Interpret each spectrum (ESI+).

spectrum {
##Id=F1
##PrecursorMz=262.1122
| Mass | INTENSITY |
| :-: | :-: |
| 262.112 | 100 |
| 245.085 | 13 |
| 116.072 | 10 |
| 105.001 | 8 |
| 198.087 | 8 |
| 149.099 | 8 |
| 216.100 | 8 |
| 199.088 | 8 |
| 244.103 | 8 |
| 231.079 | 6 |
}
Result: Mass differences fit NH3 to 245.085, H2O to 244.103. RT = 141 s

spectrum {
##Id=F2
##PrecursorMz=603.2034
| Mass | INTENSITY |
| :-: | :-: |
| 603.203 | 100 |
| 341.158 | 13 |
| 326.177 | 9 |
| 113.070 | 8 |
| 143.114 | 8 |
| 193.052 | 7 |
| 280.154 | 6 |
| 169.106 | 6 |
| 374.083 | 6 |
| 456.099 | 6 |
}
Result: Tentative composition C28H36NaO13+. A better scan would help confirm this. RT = 180 s

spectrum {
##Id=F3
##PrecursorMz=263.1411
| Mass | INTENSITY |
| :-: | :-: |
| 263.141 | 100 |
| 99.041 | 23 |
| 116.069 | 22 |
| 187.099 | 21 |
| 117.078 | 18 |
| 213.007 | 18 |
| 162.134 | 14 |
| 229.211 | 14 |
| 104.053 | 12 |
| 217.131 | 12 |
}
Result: Tentative composition C11H23N2O3S+. This spectrum alone may not be enough to confirm it. RT = 127 s

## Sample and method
Source: Homo sapiens
Acquired on: maXis
Preparation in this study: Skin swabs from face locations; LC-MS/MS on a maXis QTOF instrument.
Run details: material: facial skin swab; treatment: Colgate facial cleanser; time: day 14, 4 hours after use
Dataset: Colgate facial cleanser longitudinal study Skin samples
